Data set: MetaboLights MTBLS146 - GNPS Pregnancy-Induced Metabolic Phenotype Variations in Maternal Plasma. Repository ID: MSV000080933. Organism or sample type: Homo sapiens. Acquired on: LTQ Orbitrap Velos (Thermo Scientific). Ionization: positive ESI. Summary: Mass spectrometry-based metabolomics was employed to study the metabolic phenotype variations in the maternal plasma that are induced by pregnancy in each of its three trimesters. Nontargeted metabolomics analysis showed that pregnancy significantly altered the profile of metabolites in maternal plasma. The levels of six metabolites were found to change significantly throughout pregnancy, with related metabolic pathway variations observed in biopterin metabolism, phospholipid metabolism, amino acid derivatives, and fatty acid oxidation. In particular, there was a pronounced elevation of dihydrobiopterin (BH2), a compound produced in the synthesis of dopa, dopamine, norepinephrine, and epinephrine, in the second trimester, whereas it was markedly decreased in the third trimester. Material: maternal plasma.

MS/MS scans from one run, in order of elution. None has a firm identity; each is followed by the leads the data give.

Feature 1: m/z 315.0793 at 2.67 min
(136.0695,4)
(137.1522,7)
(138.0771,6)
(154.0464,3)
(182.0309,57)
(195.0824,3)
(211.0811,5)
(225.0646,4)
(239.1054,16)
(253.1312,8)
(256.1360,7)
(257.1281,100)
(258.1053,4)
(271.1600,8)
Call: Best ion formula, uncertain: C10H16N2NaO8+. A better scan would help confirm this. Much of the strong signal is not assigned to this ion.

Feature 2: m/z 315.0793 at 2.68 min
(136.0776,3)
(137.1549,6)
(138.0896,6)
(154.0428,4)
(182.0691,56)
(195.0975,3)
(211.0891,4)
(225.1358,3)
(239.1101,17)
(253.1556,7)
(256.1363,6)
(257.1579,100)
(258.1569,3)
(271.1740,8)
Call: Composition C10H16N2NaO8+; not identified further. A better scan would help confirm this. Much of the strong signal is not assigned to this ion.

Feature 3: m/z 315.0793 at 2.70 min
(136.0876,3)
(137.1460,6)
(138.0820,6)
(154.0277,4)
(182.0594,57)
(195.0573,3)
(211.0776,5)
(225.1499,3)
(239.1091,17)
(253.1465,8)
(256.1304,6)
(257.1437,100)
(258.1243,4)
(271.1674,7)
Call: Best ion formula, uncertain: C10H16N2NaO8+. A better scan would help confirm this. Much of the strong signal is not assigned to this ion.

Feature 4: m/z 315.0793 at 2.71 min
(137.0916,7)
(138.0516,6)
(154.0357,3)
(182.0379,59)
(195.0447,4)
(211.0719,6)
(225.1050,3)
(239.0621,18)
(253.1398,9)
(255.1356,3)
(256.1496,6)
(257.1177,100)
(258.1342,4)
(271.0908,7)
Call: Best ion formula, uncertain: C10H16N2NaO8+. A better scan would help confirm this. Much of the strong signal is not assigned to this ion.

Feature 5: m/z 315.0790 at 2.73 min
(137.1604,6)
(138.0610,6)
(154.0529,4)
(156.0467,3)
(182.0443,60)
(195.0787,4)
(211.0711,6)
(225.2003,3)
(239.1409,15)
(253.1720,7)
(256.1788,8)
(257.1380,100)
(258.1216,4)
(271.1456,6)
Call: Composition C10H16N2NaO8+; not identified further. A better scan would help confirm this. Much of the strong signal is not assigned to this ion.

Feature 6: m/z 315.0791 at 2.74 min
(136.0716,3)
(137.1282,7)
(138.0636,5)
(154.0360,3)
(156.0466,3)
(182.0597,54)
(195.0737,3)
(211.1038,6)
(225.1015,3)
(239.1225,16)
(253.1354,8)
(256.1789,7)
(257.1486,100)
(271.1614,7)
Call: Best ion formula, uncertain: C10H16N2NaO8+. A better scan would help confirm this. Much of the strong signal is not assigned to this ion.

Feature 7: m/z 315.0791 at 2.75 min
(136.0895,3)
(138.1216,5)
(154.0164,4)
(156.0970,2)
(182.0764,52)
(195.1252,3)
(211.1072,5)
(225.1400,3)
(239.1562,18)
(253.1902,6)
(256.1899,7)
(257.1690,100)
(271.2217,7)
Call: Best ion formula, uncertain: C10H16N2NaO8+. A better scan would help confirm this. Much of the strong signal is not assigned to this ion.

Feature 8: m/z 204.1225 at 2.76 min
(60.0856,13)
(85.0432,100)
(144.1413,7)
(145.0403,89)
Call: Best ion formula, uncertain: C9H18NO4+. A better scan would help confirm this. Much of the strong signal is not assigned to this ion.

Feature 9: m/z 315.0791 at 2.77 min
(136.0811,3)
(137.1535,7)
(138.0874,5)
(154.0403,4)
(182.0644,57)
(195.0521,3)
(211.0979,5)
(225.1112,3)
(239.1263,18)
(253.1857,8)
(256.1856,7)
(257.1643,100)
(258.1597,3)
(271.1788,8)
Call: Best ion formula, uncertain: C10H16N2NaO8+. A better scan would help confirm this. Much of the strong signal is not assigned to this ion.

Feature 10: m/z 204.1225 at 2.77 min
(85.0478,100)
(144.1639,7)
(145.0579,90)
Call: Best ion formula, uncertain: C9H18NO4+. A better scan would help confirm this. Much of the strong signal is not assigned to this ion.

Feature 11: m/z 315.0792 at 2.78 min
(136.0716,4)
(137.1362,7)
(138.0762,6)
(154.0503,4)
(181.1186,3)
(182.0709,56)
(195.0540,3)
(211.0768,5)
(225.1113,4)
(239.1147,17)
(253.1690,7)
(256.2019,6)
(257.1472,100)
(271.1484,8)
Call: Composition C10H16N2NaO8+; not identified further. A better scan would help confirm this. Much of the strong signal is not assigned to this ion.

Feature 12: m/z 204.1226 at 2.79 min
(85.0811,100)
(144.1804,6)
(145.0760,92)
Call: Best ion formula, uncertain: C9H18NO4+. A better scan would help confirm this. Much of the strong signal is not assigned to this ion.

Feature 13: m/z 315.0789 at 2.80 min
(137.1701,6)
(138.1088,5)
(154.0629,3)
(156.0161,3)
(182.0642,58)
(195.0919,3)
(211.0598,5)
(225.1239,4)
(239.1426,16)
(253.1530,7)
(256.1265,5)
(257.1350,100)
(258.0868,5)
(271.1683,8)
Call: Best ion formula, uncertain: C10H16N2NaO8+. A better scan would help confirm this. Much of the strong signal is not assigned to this ion.

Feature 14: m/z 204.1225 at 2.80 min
(85.0647,100) (C5H9O+)
(144.1279,7)
(145.0716,97)
Call: Best ion formula, uncertain: C9H18NO4+.

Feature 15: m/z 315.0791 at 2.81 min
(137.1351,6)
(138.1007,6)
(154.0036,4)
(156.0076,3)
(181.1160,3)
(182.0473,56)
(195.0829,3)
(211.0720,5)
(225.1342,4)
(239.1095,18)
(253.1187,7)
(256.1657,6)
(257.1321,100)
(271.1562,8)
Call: Composition C10H16N2NaO8+; not identified further. A better scan would help confirm this. Much of the strong signal is not assigned to this ion.

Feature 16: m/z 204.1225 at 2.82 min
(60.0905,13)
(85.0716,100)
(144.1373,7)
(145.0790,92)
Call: Best ion formula, uncertain: C9H18NO4+. A better scan would help confirm this. Much of the strong signal is not assigned to this ion.

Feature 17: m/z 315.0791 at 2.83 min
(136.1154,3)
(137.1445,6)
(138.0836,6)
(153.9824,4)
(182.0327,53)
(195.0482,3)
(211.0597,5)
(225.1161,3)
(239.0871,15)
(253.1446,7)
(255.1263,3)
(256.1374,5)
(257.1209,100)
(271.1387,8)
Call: Best ion formula, uncertain: C10H16N2NaO8+. A better scan would help confirm this. Much of the strong signal is not assigned to this ion.

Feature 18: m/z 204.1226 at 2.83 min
(85.0643,100) (C5H9O+)
(145.0851,89) (C7H13O3+ loss of C2H5NO)
Call: Best ion formula, uncertain: C9H18NO4+. A better scan would help confirm this.

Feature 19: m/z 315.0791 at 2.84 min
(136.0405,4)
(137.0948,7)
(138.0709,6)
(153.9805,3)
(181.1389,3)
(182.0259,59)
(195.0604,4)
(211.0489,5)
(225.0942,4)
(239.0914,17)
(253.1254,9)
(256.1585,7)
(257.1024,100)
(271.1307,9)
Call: Best ion formula, uncertain: C10H16N2NaO8+. A better scan would help confirm this. Much of the strong signal is not assigned to this ion.

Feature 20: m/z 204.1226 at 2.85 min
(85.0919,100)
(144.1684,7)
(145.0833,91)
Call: Best ion formula, uncertain: C9H18NO4+. A better scan would help confirm this. Much of the strong signal is not assigned to this ion.

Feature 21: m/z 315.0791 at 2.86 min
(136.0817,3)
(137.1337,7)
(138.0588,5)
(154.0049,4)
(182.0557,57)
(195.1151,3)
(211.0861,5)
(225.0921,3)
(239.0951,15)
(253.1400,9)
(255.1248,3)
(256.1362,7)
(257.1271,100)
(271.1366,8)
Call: Best ion formula, uncertain: C10H16N2NaO8+. A better scan would help confirm this. Much of the strong signal is not assigned to this ion.

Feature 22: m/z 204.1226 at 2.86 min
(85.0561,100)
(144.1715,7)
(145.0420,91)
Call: Best ion formula, uncertain: C9H18NO4+. A better scan would help confirm this. Much of the strong signal is not assigned to this ion.

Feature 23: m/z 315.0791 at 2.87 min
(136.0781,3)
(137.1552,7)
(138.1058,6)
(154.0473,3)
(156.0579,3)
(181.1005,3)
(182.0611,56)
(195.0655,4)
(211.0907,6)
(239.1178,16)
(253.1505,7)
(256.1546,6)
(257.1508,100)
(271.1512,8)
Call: Best ion formula, uncertain: C10H16N2NaO8+. A better scan would help confirm this. Much of the strong signal is not assigned to this ion.

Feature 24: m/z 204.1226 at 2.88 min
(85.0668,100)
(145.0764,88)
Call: Best ion formula, uncertain: C9H18NO4+. A better scan would help confirm this. Much of the strong signal is not assigned to this ion.

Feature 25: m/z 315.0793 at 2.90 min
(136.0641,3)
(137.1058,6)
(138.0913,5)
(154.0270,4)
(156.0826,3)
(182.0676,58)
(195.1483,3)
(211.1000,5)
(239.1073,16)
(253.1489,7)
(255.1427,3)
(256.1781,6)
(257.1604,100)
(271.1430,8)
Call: Best ion formula, uncertain: C10H16N2NaO8+. A better scan would help confirm this. Much of the strong signal is not assigned to this ion.

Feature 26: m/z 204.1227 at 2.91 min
(85.0662,100) (C5H9O+)
(144.1469,7)
(145.0738,90)
Call: Best ion formula, uncertain: C9H18NO4+. A better scan would help confirm this.

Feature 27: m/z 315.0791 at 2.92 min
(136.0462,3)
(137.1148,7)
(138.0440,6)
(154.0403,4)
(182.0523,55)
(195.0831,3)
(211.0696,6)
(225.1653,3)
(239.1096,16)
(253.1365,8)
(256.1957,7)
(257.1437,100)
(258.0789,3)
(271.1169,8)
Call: Best ion formula, uncertain: C10H16N2NaO8+. A better scan would help confirm this. Much of the strong signal is not assigned to this ion.

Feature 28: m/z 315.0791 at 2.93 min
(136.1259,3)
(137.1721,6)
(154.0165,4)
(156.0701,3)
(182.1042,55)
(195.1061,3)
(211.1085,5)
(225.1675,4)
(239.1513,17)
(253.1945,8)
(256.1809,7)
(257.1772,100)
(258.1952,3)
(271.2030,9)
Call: Best ion formula, uncertain: C10H16N2NaO8+. A better scan would help confirm this. Much of the strong signal is not assigned to this ion.

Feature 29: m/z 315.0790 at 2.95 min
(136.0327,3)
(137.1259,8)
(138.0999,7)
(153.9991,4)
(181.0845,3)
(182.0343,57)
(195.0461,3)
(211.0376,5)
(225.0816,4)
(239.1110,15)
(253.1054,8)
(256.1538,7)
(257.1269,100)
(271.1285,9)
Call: Best ion formula, uncertain: C10H16N2NaO8+. A better scan would help confirm this. Much of the strong signal is not assigned to this ion.
